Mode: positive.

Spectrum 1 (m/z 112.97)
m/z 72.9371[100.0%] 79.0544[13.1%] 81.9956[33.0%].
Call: Likely inorganic or metal-containing ion. A better scan would help confirm this. Elutes at 14.6 min.

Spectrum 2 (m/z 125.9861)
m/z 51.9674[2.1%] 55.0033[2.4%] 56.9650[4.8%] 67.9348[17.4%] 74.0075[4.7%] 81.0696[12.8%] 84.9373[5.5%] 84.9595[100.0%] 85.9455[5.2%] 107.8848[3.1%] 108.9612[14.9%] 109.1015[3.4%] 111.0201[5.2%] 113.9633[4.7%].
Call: Likely inorganic or metal-containing ion. A better scan would help confirm this. Elutes at 14.6 min.

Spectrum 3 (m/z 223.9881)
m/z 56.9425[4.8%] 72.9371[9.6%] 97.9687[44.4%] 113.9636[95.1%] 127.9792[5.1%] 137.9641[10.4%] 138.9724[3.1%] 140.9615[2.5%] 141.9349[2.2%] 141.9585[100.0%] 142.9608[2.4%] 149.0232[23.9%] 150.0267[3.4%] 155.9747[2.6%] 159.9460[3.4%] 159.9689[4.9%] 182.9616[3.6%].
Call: Likely inorganic or metal-containing ion. Elutes at 14.6 min.

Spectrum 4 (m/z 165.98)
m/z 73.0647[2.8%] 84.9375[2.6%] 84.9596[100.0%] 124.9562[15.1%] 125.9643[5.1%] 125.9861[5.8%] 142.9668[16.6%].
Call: Likely inorganic or metal-containing ion. Elutes at 14.6 min.

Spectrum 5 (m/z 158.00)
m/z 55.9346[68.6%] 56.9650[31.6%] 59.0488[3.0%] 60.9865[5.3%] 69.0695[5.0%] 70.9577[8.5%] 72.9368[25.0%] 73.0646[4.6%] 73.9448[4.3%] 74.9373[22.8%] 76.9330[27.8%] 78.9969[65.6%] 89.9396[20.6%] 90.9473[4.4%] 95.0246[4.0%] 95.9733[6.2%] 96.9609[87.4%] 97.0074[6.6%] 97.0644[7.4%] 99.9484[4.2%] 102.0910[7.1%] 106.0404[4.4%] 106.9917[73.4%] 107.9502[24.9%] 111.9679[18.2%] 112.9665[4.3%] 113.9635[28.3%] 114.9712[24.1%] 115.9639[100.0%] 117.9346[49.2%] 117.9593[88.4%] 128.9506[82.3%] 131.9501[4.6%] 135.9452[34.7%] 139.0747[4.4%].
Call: Likely inorganic or metal-containing ion. Elutes at 14.6 min.

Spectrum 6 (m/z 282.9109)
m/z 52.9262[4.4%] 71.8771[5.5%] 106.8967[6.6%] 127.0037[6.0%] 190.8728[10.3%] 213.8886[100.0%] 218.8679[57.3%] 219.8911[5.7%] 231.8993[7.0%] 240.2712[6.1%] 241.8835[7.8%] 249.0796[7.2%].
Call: Likely inorganic or metal-containing ion. Elutes at 14.6 min.

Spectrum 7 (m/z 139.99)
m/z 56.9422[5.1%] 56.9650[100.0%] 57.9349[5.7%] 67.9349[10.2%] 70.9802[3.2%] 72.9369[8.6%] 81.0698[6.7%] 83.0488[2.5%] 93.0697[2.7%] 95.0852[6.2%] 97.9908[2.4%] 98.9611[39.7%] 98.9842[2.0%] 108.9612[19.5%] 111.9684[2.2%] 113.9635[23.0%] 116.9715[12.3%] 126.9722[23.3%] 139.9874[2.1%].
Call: Likely inorganic or metal-containing ion. A better scan would help confirm this. Elutes at 14.6 min.

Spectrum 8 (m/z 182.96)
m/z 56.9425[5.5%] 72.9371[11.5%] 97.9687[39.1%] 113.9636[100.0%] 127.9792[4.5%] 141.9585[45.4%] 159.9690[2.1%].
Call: Likely inorganic or metal-containing ion. Elutes at 14.7 min.

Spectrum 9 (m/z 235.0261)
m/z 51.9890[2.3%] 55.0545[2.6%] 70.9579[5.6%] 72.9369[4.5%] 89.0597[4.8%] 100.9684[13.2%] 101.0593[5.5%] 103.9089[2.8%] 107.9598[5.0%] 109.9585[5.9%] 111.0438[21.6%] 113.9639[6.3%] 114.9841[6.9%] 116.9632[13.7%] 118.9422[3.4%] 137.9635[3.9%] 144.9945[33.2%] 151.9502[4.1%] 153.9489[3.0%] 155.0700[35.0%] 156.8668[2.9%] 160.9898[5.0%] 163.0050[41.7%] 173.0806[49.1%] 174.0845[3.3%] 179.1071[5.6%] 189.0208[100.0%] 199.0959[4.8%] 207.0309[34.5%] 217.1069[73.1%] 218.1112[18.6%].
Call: Reads as iron adduct ion (FeC7H15O5+). A better scan would help confirm this. Elutes at 14.7 min.

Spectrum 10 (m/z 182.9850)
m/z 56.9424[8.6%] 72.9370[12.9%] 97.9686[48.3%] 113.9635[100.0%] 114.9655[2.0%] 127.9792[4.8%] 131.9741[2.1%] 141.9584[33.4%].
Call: Likely inorganic or metal-containing ion. Elutes at 14.7 min.

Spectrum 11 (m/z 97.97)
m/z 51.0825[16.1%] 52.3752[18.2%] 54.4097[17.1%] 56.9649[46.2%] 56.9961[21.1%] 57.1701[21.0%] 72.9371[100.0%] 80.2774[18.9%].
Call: Likely inorganic or metal-containing ion. A better scan would help confirm this. Elutes at 14.7 min.

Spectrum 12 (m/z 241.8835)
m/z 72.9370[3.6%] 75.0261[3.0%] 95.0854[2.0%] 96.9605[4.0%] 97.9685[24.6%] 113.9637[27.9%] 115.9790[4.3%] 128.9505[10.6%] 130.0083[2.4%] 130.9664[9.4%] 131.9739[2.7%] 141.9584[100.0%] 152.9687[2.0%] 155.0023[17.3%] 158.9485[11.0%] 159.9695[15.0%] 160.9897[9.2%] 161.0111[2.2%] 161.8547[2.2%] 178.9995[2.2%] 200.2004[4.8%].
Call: Likely inorganic or metal-containing ion. Elutes at 14.7 min.

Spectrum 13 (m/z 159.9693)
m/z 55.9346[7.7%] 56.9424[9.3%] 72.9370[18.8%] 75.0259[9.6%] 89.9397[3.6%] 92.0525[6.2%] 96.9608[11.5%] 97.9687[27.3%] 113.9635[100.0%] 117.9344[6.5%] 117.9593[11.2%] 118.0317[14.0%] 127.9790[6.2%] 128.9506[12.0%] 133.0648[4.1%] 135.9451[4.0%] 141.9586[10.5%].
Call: Likely inorganic or metal-containing ion. Elutes at 14.8 min.

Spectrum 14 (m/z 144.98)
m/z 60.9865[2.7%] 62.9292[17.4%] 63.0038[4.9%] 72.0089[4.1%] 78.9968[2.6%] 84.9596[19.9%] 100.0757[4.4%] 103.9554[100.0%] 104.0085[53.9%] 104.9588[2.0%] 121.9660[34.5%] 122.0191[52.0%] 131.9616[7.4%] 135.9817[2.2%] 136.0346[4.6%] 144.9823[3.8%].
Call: Likely inorganic or metal-containing ion. A better scan would help confirm this. Elutes at 14.8 min.

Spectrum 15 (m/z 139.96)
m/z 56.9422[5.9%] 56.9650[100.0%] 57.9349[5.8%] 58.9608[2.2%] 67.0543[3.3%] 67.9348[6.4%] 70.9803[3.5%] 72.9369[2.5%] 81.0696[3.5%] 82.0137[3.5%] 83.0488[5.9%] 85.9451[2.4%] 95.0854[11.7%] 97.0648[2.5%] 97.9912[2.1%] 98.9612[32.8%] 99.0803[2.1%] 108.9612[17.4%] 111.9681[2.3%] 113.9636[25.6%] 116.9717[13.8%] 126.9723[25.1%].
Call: Likely inorganic or metal-containing ion. A better scan would help confirm this. Elutes at 14.8 min.

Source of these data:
Organisms in the study include: Bacteria, Fungi
Instrument: Q Exactive Plus
Sample metadata: extract: ethanol swab extract; material: surface swab extract (ethanol) of wetted wood coupon; method: reverse phase LC-MS/MS, Q Exactive Plus
Title: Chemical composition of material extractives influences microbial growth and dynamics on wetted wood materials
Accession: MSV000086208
